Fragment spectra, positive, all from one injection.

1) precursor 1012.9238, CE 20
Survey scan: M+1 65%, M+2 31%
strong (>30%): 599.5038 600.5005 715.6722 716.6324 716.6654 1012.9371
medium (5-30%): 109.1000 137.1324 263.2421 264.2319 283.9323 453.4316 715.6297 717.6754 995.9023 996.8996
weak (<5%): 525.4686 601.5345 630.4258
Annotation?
Ion formula C65H122NO6+; adduct and structure open. This scan alone may not settle the call. (p = 0.96). tR 661 s.
Peak formulas, by exact mass: 109.1000 C8H13+ | 137.1324 C10H17+ | 264.2319 C17H30NO+ | 453.4316 C29H57O3+ | 599.5038 C39H67O4+ | 600.5005 C38H66NO4+ | 717.6754 C47H89O4+ | 995.9023 C65H119O6+ | 996.8996 C64H118NO6+ | 1012.9371 C65H122NO6+ (precursor)

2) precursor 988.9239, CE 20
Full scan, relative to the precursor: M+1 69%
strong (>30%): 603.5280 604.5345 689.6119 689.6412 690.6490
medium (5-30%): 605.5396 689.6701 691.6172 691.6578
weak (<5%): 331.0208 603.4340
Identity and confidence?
Ion formula C63H122NO6+; adduct and structure open. (p = 1.00). tR 671 s.
Peak formulas, by exact mass: 604.5345 C38H70NO4+ | 689.6119 C44H81O5+ | 689.6412 C45H85O4+ | 691.6578 C45H87O4+

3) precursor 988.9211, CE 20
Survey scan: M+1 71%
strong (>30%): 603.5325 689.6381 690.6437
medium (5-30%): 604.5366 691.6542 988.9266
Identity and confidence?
Ion formula C63H122NO6+; adduct and structure open. tR 673 s.

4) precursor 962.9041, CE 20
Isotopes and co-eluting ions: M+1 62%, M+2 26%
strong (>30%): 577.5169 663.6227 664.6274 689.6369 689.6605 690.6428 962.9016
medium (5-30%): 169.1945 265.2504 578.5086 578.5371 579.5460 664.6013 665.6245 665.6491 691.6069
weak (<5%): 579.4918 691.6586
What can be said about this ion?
Ion formula C61H120NO6+; adduct and structure open. (p = 1.00). tR 673 s.
Peak formulas, by exact mass: 169.1945 C12H25+ | 577.5169 C37H69O4+ | 665.6491 C43H85O4+ | 690.6428 C44H84NO4+ | 691.6586 C45H87O4+ | 962.9016 C61H120NO6+ (precursor)

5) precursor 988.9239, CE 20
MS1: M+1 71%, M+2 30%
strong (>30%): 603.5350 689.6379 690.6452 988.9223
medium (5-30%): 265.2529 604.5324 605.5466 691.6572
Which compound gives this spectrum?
Ion formula C63H122NO6+; adduct and structure open. Likely class: Glycerolipids. (p = 1.00). tR 674 s.
Peak formulas, by exact mass: 265.2529 C18H33O+ | 603.5350 C39H71O4+ | 604.5324 C38H70NO4+ | 605.5466 C39H73O4+ | 690.6452 C44H84NO4+ | 691.6572 C45H87O4+ | 988.9223 C63H122NO6+ (precursor)

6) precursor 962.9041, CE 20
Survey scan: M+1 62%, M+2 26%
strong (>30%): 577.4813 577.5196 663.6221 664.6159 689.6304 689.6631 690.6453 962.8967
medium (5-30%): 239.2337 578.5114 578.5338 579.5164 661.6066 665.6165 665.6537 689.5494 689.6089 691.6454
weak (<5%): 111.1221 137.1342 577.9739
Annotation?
Ion formula C61H120NO6+; adduct and structure open. This scan alone may not settle the call. (p = 0.96). tR 674 s.
Peak formulas, by exact mass: 577.5196 C37H69O4+ | 578.5114 C36H68NO4+ | 690.6453 C44H84NO4+

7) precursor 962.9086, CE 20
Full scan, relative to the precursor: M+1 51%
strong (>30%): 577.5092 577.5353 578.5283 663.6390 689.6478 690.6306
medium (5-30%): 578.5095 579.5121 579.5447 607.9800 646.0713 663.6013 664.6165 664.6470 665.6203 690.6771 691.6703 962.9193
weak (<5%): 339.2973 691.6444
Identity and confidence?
Ion formula C61H120NO6+; adduct and structure open. tR 675 s.

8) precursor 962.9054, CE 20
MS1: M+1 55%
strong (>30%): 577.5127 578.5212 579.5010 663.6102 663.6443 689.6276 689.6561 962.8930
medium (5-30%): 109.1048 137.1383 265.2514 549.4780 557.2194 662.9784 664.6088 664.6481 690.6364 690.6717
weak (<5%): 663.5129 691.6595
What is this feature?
Ion formula C61H120NO6+; adduct and structure open. This scan alone may not settle the call. tR 676 s.

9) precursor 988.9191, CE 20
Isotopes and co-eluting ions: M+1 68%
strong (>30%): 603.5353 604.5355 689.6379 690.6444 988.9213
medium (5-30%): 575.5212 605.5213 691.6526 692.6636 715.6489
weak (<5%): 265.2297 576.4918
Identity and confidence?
Ion formula C63H122NO6+; adduct and structure open. (p = 1.00). tR 677 s.
Peak formulas, by exact mass: 575.5212 C34H71O6+ | 603.5353 C39H71O4+ | 690.6444 C44H84NO4+ | 988.9213 C63H122NO6+ (precursor)

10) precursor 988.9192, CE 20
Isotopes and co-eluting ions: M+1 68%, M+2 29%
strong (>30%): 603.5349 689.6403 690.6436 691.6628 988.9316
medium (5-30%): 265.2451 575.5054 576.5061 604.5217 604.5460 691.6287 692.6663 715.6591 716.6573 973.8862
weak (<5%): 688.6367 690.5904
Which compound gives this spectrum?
Ion formula C63H122NO6+; adduct and structure open. This scan alone may not settle the call. (p = 0.94). tR 679 s.
Peak formulas, by exact mass: 575.5054 C37H67O4+ | 603.5349 C39H71O4+ | 689.6403 C45H85O4+ | 690.6436 C44H84NO4+ | 691.6287 C44H83O5+ | 691.6628 C45H87O4+ | 715.6591 C47H87O4+ | 716.6573 C46H86NO4+ | 988.9316 C63H122NO6+ (precursor)

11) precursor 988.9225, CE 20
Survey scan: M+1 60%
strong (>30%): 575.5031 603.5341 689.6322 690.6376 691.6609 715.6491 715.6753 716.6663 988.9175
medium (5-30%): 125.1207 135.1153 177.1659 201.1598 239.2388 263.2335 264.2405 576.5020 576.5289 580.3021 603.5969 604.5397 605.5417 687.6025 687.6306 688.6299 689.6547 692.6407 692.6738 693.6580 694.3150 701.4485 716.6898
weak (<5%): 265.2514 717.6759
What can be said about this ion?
Ion formula C63H122NO6+; adduct and structure open. This scan alone may not settle the call. (p = 0.97). tR 681 s.
Peak formulas, by exact mass: 239.2388 C16H31O+ | 265.2514 C18H33O+ | 575.5031 C37H67O4+ | 576.5020 C36H66NO4+ | 603.5341 C39H71O4+ | 687.6306 C45H83O4+ | 690.6376 C44H84NO4+ | 691.6609 C45H87O4+ | 715.6753 C44H91O6+ | 716.6898 C47H90NO3+ | 717.6759 C47H89O4+ | 988.9175 C63H122NO6+ (precursor)

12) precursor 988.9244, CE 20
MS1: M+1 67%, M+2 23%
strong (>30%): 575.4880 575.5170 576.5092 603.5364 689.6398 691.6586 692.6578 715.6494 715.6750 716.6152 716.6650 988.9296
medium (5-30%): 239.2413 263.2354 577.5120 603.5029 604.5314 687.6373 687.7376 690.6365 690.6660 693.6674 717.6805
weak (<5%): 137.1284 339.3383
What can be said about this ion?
Ion formula C63H122NO6+; adduct and structure open. This scan alone may not settle the call. (p = 0.97). tR 682 s.
Peak formulas, by exact mass: 263.2354 C18H31O+ | 603.5364 C39H71O4+ | 604.5314 C38H70NO4+ | 687.7376 C48H95O+ | 689.6398 C45H85O4+ | 690.6365 C44H84NO4+ | 691.6586 C45H87O4+ | 692.6578 C44H86NO4+ | 717.6805 C47H89O4+ | 988.9296 C63H122NO6+ (precursor)

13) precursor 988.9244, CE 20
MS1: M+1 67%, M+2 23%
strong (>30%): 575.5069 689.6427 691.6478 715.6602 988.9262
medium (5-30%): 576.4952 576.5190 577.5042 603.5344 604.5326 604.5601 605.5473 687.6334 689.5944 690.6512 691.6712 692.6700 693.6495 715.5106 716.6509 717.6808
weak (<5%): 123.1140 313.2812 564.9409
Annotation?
Ion formula C63H122NO6+; adduct and structure open. This scan alone may not settle the call. (p = 0.96). tR 682 s.
Peak formulas, by exact mass: 575.5069 C37H67O4+ | 576.4952 C36H66NO4+ | 576.5190 C33H70NO6+ | 603.5344 C39H71O4+ | 604.5326 C38H70NO4+ | 605.5473 C39H73O4+ | 687.6334 C45H83O4+ | 689.6427 C45H85O4+ | 715.6602 C47H87O4+ | 716.6509 C46H86NO4+ | 717.6808 C47H89O4+ | 988.9262 C63H122NO6+ (precursor)

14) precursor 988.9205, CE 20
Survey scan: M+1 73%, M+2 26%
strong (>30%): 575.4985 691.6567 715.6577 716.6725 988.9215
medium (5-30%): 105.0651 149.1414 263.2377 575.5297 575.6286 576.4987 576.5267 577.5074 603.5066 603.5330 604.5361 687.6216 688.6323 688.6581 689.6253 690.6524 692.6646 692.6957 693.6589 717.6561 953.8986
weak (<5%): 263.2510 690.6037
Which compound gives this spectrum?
Ion formula C63H122NO6+; adduct and structure open. This scan alone may not settle the call. (p = 0.97). tR 683 s.
Peak formulas, by exact mass: 263.2377 C18H31O+ | 576.4987 C36H66NO4+ | 603.5330 C39H71O4+ | 688.6581 C45H86NO3+ | 690.6037 C43H80NO5+ | 691.6567 C45H87O4+ | 692.6957 C45H90NO3+ | 715.6577 C47H87O4+ | 716.6725 C43H90NO6+ | 988.9215 C63H122NO6+ (precursor)

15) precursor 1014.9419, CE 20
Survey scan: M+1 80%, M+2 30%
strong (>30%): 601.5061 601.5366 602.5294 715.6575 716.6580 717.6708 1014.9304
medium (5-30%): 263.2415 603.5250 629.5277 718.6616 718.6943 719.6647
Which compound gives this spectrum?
Ion formula C65H124NO6+; adduct and structure open. Likely class: Glycerolipids. This scan alone may not settle the call. (p = 0.92). tR 683 s.
Peak formulas, by exact mass: 601.5366 C36H73O6+ | 715.6575 C47H87O4+ | 717.6708 C47H89O4+ | 1014.9304 C65H124NO6+ (precursor)

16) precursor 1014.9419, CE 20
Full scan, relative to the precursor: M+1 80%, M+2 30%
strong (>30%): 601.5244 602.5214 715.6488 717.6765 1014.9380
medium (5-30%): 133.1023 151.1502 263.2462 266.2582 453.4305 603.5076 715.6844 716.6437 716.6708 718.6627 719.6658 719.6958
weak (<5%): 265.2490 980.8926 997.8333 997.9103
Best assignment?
Ion formula C65H124NO6+; adduct and structure open. This scan alone may not settle the call. (p = 0.94). tR 683 s.
Peak formulas, by exact mass: 133.1023 C10H13+ | 453.4305 C29H57O3+ | 715.6844 C44H91O6+ | 716.6708 C43H90NO6+ | 717.6765 C47H89O4+ | 719.6958 C47H91O4+ | 980.8926 C64H118NO5+ | 997.9103 C65H121O6+ | 1014.9380 C65H124NO6+ (precursor)

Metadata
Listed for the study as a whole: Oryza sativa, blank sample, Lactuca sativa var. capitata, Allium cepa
Instrument: Waters Xevo G2 Q-Tof
Run details: cultivar: Koshihikari; organism: Oryza sativa; tissue: caryopsis
Project: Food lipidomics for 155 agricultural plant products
